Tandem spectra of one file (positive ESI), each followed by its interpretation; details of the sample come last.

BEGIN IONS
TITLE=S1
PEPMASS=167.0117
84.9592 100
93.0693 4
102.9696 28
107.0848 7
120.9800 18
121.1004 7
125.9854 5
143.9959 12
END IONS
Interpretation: Likely inorganic or metal-containing ion. Estimated probability 0.80. Elutes at 4.8 min.

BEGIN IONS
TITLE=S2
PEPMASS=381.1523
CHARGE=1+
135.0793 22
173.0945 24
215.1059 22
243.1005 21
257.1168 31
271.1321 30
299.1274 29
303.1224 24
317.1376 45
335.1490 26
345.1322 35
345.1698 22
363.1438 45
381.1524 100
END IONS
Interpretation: C19H25O8+; most likely C19H24O8 as [M+H]+. No structure assigned. Estimated probability 0.90. Elutes at 4.9 min.
Peaks: 135.0793 = C9H11O+; 173.0945 = C12H13O+; 215.1059 = C14H15O2+; 243.1005 = C15H15O3+; 271.1321 = C17H19O3+; 381.1524 = C19H25O8+ precursor

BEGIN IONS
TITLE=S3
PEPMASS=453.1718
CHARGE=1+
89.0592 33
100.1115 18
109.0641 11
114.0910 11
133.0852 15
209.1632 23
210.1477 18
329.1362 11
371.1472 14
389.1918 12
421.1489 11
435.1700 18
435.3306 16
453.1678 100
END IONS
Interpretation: Fragments with one fitting formula: 133.0852 C6H13O3+, 114.0910 C6H12NO+, 109.0641 C7H9O+, 100.1115 C6H14N+, 89.0592 C4H9O2+. No formula scored well. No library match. Elutes at 4.9 min.

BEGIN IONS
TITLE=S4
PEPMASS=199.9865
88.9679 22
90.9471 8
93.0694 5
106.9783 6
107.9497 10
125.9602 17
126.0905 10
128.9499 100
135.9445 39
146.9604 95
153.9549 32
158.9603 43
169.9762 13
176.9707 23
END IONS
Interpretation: Likely inorganic or metal-containing ion. Estimated probability 0.80. Elutes at 4.9 min.

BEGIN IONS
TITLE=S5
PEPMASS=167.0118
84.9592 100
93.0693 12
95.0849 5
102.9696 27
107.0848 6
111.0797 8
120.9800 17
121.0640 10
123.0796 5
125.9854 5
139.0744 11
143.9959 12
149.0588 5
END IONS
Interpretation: Likely inorganic or metal-containing ion. Estimated probability 0.80. Elutes at 5.0 min.

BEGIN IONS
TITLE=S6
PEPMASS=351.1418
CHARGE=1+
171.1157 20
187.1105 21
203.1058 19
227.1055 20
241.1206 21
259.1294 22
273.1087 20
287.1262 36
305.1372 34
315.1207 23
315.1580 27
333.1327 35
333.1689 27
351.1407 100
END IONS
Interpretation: C18H23O7+; most likely C18H22O7 as [M+H]+. No structure assigned. Estimated probability 0.87. Elutes at 5.0 min.
Peaks: 171.1157 = C13H15+; 187.1105 = C13H15O+; 203.1058 = C13H15O2+; 227.1055 = C15H15O2+; 241.1206 = C16H17O2+; 287.1262 = C17H19O4+ (CH2O2 + H2O lost); 305.1372 = C17H21O5+ (CH2O2 lost); 315.1207 = C18H19O5+ (2 H2O lost); 351.1407 = C18H23O7+ precursor

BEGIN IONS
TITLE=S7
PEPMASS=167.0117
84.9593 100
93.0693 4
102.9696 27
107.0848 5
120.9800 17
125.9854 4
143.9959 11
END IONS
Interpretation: Likely inorganic or metal-containing ion. Estimated probability 0.80. Elutes at 5.1 min.

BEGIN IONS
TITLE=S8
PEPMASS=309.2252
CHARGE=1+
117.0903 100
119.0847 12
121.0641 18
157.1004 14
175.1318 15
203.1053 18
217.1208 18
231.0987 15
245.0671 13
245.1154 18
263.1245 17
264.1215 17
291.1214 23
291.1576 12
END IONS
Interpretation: C15H33O6+; most likely C15H32O6 as [M+H]+. No structure assigned. Elutes at 5.1 min.

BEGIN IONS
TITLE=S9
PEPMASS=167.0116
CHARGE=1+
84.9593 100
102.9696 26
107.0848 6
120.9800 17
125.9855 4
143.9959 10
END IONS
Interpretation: Likely inorganic or metal-containing ion. Estimated probability 0.80. Elutes at 5.2 min.

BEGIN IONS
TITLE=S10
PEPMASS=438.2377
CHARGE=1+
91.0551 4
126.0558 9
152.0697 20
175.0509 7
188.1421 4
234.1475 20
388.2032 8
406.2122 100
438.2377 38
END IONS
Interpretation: Precursor loses CH4O to 406.2122. Fragments with one fitting formula: 152.0697 C8H10NO2+. No formula scored well. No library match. Elutes at 5.4 min.

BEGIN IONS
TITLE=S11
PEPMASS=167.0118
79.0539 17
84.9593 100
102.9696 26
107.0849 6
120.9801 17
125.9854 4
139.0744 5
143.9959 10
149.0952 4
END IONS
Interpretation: Likely inorganic or metal-containing ion. Estimated probability 0.80. Elutes at 5.4 min.

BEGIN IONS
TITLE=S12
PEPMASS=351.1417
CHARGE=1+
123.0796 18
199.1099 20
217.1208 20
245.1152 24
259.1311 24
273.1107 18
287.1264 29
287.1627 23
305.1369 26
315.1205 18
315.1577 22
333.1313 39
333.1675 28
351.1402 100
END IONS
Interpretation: C18H23O7+; most likely C18H22O7 as [M+H]+. No structure assigned. Estimated probability 0.84. Elutes at 5.4 min.
Chance of each structure for C18H22O7 [M+H]+: CC1C(=O)OC2CC34C5CC(C(C)(C)C)C3C(=O)OC4(C(=O)O5)C21O (0.07); CCc1oc(=O)cc2c1CC1OC(=O)C3(C)C(O)C(O)C(O)C2(C)C13 (0.05); none of these (0.88)
Peaks: 123.0796 = C8H11O+; 199.1099 = C14H15O+; 217.1208 = C14H17O2+; 245.1152 = C15H17O3+; 259.1311 = C16H19O3+ (C2H4O4 lost); 273.1107 = C16H17O4+ (C2H6O3 lost); 287.1264 = C17H19O4+ (CH2O2 + H2O lost); 305.1369 = C17H21O5+ (CH2O2 lost); 315.1205 = C18H19O5+ (2 H2O lost); 333.1313 = C18H21O6+ (H2O lost); 351.1402 = C18H23O7+ precursor

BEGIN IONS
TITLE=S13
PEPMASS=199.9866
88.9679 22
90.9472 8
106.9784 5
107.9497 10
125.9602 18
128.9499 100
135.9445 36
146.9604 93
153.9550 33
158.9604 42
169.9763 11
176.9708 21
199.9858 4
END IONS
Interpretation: Likely inorganic or metal-containing ion. Estimated probability 0.80. Elutes at 5.4 min.

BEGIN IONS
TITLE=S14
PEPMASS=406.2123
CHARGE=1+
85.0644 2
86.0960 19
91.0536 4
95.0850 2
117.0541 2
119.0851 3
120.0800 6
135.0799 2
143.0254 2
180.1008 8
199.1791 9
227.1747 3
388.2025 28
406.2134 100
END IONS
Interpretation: C23H33ClNO3+; most likely C23H32ClNO3 as [M+H]+. No structure assigned. Estimated probability 0.79. Elutes at 5.5 min.
Chance of each structure for C23H32ClNO3 [M+H]+: halichlorine, CC1C=CC(O)C=C(Cl)CCOC(=O)C2=CCC3CCCC4(CCCC14)N3C2 (0.15); none of these (0.85)
Peaks: 85.0644 = C5H9O+; 86.0960 = C5H12N+; 91.0536 = C7H7+; 95.0850 = C7H11+; 117.0541 = C5H9O3+; 119.0851 = C9H11+; 120.0800 = C8H10N+; 135.0799 = C9H11O+; 143.0254 = C7H8ClO+; 180.1008 = C10H14NO2+; 388.2025 = C23H31ClNO2+ (H2O lost); 406.2134 = C23H33ClNO3+ precursor

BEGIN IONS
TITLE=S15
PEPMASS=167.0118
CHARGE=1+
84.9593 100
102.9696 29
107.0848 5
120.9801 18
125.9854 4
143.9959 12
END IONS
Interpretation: Likely inorganic or metal-containing ion. Estimated probability 0.80. Elutes at 5.5 min.

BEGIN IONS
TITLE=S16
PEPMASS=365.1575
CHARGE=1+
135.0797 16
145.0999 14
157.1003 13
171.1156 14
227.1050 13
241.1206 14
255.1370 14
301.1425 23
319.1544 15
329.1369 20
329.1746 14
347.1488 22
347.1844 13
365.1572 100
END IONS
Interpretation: C19H25O7+; most likely C19H24O7 as [M+H]+. No structure assigned. Estimated probability 0.86. Elutes at 5.5 min.
Peaks: 135.0797 = C9H11O+; 145.0999 = C11H13+; 157.1003 = C12H13+; 171.1156 = C13H15+; 227.1050 = C15H15O2+; 241.1206 = C16H17O2+; 255.1370 = C17H19O2+; 329.1369 = C19H21O5+ (2 H2O lost); 365.1572 = C19H25O7+ precursor

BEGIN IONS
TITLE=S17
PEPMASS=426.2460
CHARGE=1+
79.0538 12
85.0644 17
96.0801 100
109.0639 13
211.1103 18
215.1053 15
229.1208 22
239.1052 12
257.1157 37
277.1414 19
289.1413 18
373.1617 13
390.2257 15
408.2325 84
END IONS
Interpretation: Precursor loses 2 H2O to 390.2257. Fragments with one fitting formula: 109.0639 C7H9O+, 96.0801 C6H10N+, 85.0644 C5H9O+, 79.0538 C6H7+. No formula scored well. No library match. Elutes at 5.6 min.

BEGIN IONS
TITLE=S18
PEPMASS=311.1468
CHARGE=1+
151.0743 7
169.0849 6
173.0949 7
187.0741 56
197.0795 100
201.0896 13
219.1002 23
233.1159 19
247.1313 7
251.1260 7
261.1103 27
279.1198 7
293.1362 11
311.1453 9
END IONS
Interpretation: Tentatively COC1=C(OC)C(=O)C(CCC(C)CCC(=O)O)=C(C)C1=O or a related isomer (C16H22O6, [M+H]+). Estimated probability 0.50. Elutes at 5.6 min.
Chance of each structure for C16H22O6 [M+H]+: COC1=C(OC)C(=O)C(CCC(C)CCC(=O)O)=C(C)C1=O (0.21); none of these (0.79)
Peaks: 151.0743 = C9H11O2+; 169.0849 = C9H13O3+; 173.0949 = C12H13O+; 197.0795 = C10H13O4+; 201.0896 = C13H13O2+; 219.1002 = C13H15O3+ (C3H8O3 lost); 233.1159 = C14H17O3+ (C2H6O3 lost); 247.1313 = C15H19O3+ (CH2O2 + H2O lost); 251.1260 = C14H19O4+ (C2H4O2 lost); 261.1103 = C15H17O4+ (CH6O2 lost); 293.1362 = C16H21O5+ (H2O lost); 311.1453 = C16H23O6+ precursor

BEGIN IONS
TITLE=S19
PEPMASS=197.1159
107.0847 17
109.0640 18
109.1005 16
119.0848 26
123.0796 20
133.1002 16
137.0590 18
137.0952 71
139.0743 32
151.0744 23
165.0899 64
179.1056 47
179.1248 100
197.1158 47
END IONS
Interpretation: Composition C11H17O3+; not identified further. Estimated probability 1.00. Elutes at 5.7 min.
Peaks: 107.0847 = C8H11+ (C3H6O3 lost); 109.0640 = C7H9O+ (C4H8O2 lost); 109.1005 = C8H13+ (C3H4O3 lost); 119.0848 = C9H11+ (C2H6O3 lost); 123.0796 = C8H11O+ (C3H6O2 lost); 133.1002 = C10H13+ (CH2O2 + H2O lost); 137.0590 = C8H9O2+ (C3H8O lost); 137.0952 = C9H13O+ (C2H4O2 lost); 139.0743 = C8H11O2+ (C3H6O lost); 151.0744 = C9H11O2+ (C2H6O lost); 165.0899 = C10H13O2+ (CH4O lost); 179.1056 = C11H15O2+ (H2O lost); 197.1158 = C11H17O3+ precursor

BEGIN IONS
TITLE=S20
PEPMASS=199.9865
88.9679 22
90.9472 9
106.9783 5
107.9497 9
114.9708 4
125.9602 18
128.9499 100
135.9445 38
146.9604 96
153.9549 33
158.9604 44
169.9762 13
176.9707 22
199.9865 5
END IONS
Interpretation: Likely inorganic or metal-containing ion. Estimated probability 0.80. Elutes at 5.7 min.

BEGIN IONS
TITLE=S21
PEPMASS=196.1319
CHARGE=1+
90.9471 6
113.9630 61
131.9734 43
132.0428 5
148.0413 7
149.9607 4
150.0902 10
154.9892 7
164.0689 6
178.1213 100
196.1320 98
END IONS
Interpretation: Composition C11H18NO2+; not identified further. A better scan would help confirm this. Elutes at 5.8 min.

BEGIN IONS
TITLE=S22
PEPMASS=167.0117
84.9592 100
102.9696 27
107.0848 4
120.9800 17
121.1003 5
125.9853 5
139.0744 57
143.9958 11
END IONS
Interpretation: Likely inorganic or metal-containing ion. A better scan would help confirm this. Estimated probability 0.78. Elutes at 5.8 min.

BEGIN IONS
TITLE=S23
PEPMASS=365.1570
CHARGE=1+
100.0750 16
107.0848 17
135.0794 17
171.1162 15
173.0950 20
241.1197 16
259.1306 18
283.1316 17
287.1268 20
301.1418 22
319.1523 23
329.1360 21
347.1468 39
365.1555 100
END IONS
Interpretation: C19H25O7+; most likely C19H24O7 as [M+H]+. No structure assigned. Estimated probability 0.84. Elutes at 5.9 min.
Chance of each structure for C19H24O7 [M+H]+: abyssomicin 4, CC1CCC(=O)C2=C3OC4(C)C(C)CC3(OC2=O)C(C(O)CC1=O)C4O (0.04); Neoabyssomicin A2, CC1CCC(=O)C2C(=O)OC34CC(C)C(C)(OC3=O)C(O)C4C2CC1=O (0.04); Nagilactone B, CC(C)c1oc(=O)cc2c1C(O)C1OC(=O)C3(C)CC(O)C(O)C2(C)C13 (0.04); none of these (0.88)
Peaks: 107.0848 = C8H11+; 135.0794 = C9H11O+; 171.1162 = C13H15+; 173.0950 = C12H13O+; 259.1306 = C16H19O3+; 283.1316 = C18H19O3+ (CH6O4 lost); 287.1268 = C17H19O4+ (C2H6O3 lost); 301.1418 = C18H21O4+ (CH2O2 + H2O lost); 319.1523 = C18H23O5+ (CH2O2 lost); 329.1360 = C19H21O5+ (2 H2O lost); 347.1468 = C19H23O6+ (H2O lost); 365.1555 = C19H25O7+ precursor

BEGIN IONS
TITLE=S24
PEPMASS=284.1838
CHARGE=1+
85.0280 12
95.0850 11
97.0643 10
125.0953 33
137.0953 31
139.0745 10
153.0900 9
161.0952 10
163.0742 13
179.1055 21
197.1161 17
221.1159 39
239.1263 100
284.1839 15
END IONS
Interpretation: Best ion formula, uncertain: C15H26NO4+. The call may need more than this one scan. Estimated probability 0.54. Elutes at 5.9 min.
Peaks: 85.0280 = C4H5O2+; 95.0850 = C7H11+; 97.0643 = C6H9O+; 125.0953 = C8H13O+; 137.0953 = C9H13O+; 139.0745 = C8H11O2+; 153.0900 = C9H13O2+; 179.1055 = C11H15O2+; 197.1161 = C11H17O3+ (C4H9NO lost); 221.1159 = C13H17O3+ (C2H9NO lost); 239.1263 = C13H19O4+ (C2H7N lost); 284.1839 = C15H26NO4+ precursor

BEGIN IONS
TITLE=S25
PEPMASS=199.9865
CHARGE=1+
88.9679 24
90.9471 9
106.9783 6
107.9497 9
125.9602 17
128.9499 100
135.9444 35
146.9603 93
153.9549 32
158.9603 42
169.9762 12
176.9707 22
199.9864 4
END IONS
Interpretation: Likely inorganic or metal-containing ion. Estimated probability 0.80. Elutes at 6.0 min.

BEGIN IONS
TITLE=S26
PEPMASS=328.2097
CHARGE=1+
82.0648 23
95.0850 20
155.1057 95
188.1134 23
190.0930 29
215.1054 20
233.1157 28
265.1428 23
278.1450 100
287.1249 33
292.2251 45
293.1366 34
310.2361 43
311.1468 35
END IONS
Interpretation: Best ion formula, uncertain: C17H30NO5+. The call may need more than this one scan. Elutes at 6.1 min.

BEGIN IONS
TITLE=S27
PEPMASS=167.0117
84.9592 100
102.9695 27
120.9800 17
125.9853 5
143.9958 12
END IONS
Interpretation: Likely inorganic or metal-containing ion. Estimated probability 0.80. Elutes at 6.1 min.

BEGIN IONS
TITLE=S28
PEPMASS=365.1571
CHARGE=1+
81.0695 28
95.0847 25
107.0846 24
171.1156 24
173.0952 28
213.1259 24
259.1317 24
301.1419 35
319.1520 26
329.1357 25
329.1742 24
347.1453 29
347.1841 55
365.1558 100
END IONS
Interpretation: C19H25O7+; most likely C19H24O7 as [M+H]+. No structure assigned. Estimated probability 0.84. Elutes at 6.2 min.
Chance of each structure for C19H24O7 [M+H]+: Nagilactone B, CC(C)c1oc(=O)cc2c1C(O)C1OC(=O)C3(C)CC(O)C(O)C2(C)C13 (0.06); CC1C2OC(=O)C1C1(C)C(=O)C=C3C4(C)OC4C(O)C(O)C3(C)C1C2O (0.04); none of these (0.90)
Peaks: 81.0695 = C6H9+; 95.0847 = C7H11+; 107.0846 = C8H11+; 171.1156 = C13H15+; 173.0952 = C12H13O+; 213.1259 = C15H17O+; 259.1317 = C16H19O3+; 301.1419 = C18H21O4+ (CH2O2 + H2O lost); 319.1520 = C18H23O5+ (CH2O2 lost); 329.1357 = C19H21O5+ (2 H2O lost); 365.1558 = C19H25O7+ precursor

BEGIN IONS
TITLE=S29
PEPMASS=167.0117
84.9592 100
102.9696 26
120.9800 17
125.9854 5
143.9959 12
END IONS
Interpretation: Likely inorganic or metal-containing ion. Estimated probability 0.80. Elutes at 6.2 min.

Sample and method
Source given for the study: environmental samples
Mass spectrometer: Q Exactive
Preparation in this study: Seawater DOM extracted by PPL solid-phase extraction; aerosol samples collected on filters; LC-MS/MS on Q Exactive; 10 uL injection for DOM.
Extract: PPL solid-phase extraction
Setting: BEAST 2018 mesocosm experiment
Bloom: 3
Material: seawater dissolved organic matter
Project: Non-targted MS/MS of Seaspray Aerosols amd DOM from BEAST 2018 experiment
